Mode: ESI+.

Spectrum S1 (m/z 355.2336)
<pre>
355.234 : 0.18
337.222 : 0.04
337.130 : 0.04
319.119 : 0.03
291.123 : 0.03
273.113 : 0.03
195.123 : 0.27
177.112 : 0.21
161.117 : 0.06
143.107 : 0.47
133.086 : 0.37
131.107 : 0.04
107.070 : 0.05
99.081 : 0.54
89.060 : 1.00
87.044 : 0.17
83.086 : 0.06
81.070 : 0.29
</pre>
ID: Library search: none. Formula: undetermined. Small ions: 161.117 C8H17O3+, 143.107 C8H15O2+, 133.086 C6H13O3+, 99.081 C6H11O+, 89.060 C4H9O2+, 87.044 C4H7O2+, 83.086 C6H11+, 81.070 C6H9+. Retention 263 s.

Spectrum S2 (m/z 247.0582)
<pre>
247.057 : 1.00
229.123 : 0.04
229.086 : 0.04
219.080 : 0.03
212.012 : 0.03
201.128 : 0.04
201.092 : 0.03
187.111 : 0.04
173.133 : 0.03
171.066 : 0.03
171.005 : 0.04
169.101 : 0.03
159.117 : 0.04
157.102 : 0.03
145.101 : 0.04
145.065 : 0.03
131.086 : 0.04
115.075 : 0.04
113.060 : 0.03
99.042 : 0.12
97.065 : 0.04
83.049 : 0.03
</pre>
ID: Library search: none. Formula: undetermined. Small ions: 171.066 C8H11O4+, 113.060 C6H9O2+, 97.065 C6H9O+, 83.049 C5H7O+. Retention 268 s.

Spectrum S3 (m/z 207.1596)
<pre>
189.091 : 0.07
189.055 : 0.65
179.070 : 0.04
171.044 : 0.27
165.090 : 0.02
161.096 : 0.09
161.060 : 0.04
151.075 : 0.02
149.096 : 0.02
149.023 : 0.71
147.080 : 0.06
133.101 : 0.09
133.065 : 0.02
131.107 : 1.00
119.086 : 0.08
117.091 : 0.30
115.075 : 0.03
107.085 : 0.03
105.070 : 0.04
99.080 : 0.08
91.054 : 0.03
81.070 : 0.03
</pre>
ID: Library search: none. Formula: undetermined. Small ions: 131.107 C7H15O2+, 117.091 C6H13O2+. Retention 269 s.

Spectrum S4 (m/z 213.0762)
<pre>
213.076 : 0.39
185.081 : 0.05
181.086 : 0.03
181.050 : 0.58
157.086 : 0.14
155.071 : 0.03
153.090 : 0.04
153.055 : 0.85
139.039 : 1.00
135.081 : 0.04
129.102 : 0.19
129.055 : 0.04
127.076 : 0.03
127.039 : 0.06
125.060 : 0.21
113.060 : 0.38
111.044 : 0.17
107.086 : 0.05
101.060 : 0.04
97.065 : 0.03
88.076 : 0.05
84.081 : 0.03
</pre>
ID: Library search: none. Formula: undetermined. Small ions: 157.086 C8H13O3+, 153.055 C8H9O3+, 139.039 C7H7O3+, 127.039 C6H7O3+, 125.060 C7H9O2+, 113.060 C6H9O2+, 111.044 C6H7O2+. Retention 269 s.

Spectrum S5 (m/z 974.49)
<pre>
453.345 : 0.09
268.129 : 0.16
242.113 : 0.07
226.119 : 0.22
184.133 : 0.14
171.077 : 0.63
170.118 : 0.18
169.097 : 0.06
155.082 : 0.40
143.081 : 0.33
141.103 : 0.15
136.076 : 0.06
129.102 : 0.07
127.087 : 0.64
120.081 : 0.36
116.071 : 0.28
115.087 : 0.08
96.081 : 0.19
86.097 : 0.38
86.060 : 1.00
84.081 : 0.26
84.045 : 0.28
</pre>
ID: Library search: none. Formula: undetermined. Small ions: 171.077 C7H11N2O3+, 170.118 C9H16NO2+, 155.082 C7H11N2O2+, 143.081 C6H11N2O2+, 141.103 C7H13N2O+, 136.076 C8H10NO+, 127.087 C6H11N2O+, 120.081 C8H10N+, 116.071 C5H10NO2+, 115.087 C5H11N2O+, 96.081 C6H10N+, 86.097 C5H12N+, 86.060 C4H8NO+, 84.081 C5H10N+, 84.045 C4H6NO+. Retention 278 s.

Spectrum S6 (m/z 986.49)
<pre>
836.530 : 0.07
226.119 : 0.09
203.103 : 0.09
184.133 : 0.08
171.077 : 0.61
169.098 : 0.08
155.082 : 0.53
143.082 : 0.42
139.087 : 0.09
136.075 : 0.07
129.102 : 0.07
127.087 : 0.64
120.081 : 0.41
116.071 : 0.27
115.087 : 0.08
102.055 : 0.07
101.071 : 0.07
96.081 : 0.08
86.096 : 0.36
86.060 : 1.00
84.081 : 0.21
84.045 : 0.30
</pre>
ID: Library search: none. Formula: undetermined. Small ions: 171.077 C7H11N2O3+, 155.082 C7H11N2O2+, 143.082 C6H11N2O2+, 139.087 C7H11N2O+, 129.102 C6H13N2O+, 127.087 C6H11N2O+, 120.081 C8H10N+, 116.071 C5H10NO2+, 115.087 C5H11N2O+, 102.055 C4H8NO2+, 101.071 C4H9N2O+, 96.081 C6H10N+, 86.096 C5H12N+, 86.060 C4H8NO+, 84.081 C5H10N+, 84.045 C4H6NO+. Retention 278 s.

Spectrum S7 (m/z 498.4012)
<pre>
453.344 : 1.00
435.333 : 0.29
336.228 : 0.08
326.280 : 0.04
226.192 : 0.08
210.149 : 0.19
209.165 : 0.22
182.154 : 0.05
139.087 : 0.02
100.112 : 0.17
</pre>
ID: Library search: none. Formula: undetermined. Small ions: 100.112 C6H14N+. Retention 279 s.

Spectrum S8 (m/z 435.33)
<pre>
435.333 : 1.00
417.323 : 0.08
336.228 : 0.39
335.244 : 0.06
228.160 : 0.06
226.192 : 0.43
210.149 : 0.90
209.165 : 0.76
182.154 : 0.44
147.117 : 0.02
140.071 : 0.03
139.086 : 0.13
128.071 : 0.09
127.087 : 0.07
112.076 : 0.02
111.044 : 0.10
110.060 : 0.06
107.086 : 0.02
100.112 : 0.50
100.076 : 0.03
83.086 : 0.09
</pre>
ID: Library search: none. Formula: undetermined. Small ions: 139.086 C7H11N2O+, 128.071 C6H10NO2+, 127.087 C6H11N2O+, 111.044 C6H7O2+, 110.060 C6H8NO+, 100.112 C6H14N+, 83.086 C6H11+. Retention 280 s.

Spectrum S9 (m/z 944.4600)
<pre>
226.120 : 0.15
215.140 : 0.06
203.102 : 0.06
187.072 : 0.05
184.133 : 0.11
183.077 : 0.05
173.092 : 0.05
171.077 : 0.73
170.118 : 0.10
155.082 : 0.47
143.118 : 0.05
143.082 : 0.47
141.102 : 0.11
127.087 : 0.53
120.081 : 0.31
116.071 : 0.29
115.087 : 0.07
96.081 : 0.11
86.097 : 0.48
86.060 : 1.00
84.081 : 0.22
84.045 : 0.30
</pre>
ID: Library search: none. Formula: undetermined. Small ions: 171.077 C7H11N2O3+, 170.118 C9H16NO2+, 155.082 C7H11N2O2+, 143.118 C7H15N2O+, 143.082 C6H11N2O2+, 141.102 C7H13N2O+, 127.087 C6H11N2O+, 120.081 C8H10N+, 116.071 C5H10NO2+, 115.087 C5H11N2O+, 96.081 C6H10N+, 86.097 C5H12N+, 86.060 C4H8NO+, 84.081 C5H10N+, 84.045 C4H6NO+. Retention 280 s.

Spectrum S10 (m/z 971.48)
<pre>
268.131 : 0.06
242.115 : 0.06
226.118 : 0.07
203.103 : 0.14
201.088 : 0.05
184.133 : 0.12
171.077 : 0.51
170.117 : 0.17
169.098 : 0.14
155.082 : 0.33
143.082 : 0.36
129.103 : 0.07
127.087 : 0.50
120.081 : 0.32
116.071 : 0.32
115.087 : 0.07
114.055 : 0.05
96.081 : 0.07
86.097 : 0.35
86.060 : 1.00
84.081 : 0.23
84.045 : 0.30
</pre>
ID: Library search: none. Formula: undetermined. Small ions: 171.077 C7H11N2O3+, 169.098 C8H13N2O2+, 155.082 C7H11N2O2+, 143.082 C6H11N2O2+, 129.103 C6H13N2O+, 127.087 C6H11N2O+, 120.081 C8H10N+, 116.071 C5H10NO2+, 115.087 C5H11N2O+, 114.055 C5H8NO2+, 96.081 C6H10N+, 86.097 C5H12N+, 86.060 C4H8NO+, 84.081 C5H10N+, 84.045 C4H6NO+. Retention 280 s.

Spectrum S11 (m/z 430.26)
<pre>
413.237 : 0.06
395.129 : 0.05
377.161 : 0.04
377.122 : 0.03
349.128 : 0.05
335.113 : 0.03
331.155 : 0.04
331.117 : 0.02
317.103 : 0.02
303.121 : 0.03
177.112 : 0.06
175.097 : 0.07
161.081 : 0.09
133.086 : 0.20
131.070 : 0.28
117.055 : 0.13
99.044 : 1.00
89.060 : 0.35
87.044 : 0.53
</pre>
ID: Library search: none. Formula: undetermined. Small ions: 161.081 C7H13O4+, 133.086 C6H13O3+, 131.070 C6H11O3+, 117.055 C5H9O3+, 99.044 C5H7O2+, 89.060 C4H9O2+, 87.044 C4H7O2+. Retention 281 s.

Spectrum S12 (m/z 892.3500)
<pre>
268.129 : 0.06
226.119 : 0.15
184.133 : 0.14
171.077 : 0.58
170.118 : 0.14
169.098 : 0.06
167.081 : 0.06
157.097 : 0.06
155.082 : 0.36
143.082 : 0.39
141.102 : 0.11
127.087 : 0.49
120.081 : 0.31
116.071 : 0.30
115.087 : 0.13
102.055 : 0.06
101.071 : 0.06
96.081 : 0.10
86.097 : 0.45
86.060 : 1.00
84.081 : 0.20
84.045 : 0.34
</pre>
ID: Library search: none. Formula: undetermined. Small ions: 171.077 C7H11N2O3+, 170.118 C9H16NO2+, 169.098 C8H13N2O2+, 167.081 C8H11N2O2+, 157.097 C7H13N2O2+, 155.082 C7H11N2O2+, 143.082 C6H11N2O2+, 141.102 C7H13N2O+, 127.087 C6H11N2O+, 120.081 C8H10N+, 116.071 C5H10NO2+, 115.087 C5H11N2O+, 102.055 C4H8NO2+, 101.071 C4H9N2O+, 96.081 C6H10N+, 86.097 C5H12N+, 86.060 C4H8NO+, 84.081 C5H10N+, 84.045 C4H6NO+. Retention 281 s.

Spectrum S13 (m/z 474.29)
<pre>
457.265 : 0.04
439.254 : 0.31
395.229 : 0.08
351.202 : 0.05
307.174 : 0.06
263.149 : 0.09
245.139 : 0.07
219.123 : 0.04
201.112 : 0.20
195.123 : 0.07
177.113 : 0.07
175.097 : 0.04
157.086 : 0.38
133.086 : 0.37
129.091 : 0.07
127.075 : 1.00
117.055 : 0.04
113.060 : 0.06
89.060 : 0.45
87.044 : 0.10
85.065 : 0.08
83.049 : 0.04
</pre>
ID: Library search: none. Formula: undetermined. Small ions: 157.086 C8H13O3+, 133.086 C6H13O3+, 129.091 C7H13O2+, 127.075 C7H11O2+, 113.060 C6H9O2+, 89.060 C4H9O2+, 87.044 C4H7O2+, 85.065 C5H9O+. Retention 282 s.

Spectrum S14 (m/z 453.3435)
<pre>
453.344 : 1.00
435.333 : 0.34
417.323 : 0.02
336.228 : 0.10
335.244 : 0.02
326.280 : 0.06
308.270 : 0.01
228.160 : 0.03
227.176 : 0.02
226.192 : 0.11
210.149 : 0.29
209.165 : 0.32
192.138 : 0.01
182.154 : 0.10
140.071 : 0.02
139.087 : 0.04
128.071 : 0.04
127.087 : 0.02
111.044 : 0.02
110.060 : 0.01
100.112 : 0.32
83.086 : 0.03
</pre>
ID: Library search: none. Formula: undetermined. Small ions: 140.071 C7H10NO2+, 139.087 C7H11N2O+, 128.071 C6H10NO2+, 127.087 C6H11N2O+, 111.044 C6H7O2+, 100.112 C6H14N+, 83.086 C6H11+. Retention 282 s.

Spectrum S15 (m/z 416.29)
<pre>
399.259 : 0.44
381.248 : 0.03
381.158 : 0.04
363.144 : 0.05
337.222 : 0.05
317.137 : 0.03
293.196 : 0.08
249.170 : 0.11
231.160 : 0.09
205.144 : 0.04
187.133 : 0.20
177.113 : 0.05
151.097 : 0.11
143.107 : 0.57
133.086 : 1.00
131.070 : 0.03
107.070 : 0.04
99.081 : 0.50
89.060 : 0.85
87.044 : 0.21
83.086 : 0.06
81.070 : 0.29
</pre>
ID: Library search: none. Formula: undetermined. Small ions: 151.097 C6H15O4+, 143.107 C8H15O2+, 133.086 C6H13O3+, 99.081 C6H11O+, 89.060 C4H9O2+, 87.044 C4H7O2+, 83.086 C6H11+, 81.070 C6H9+. Retention 283 s.

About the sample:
Source given for the study: environmental samples
Mass spectrometer: Q Exactive
Study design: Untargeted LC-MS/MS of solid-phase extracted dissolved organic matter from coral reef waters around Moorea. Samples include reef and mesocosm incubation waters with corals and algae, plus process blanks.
Setting: coral reef, Moorea
Extract: solid-phase extraction (PPL)
Material: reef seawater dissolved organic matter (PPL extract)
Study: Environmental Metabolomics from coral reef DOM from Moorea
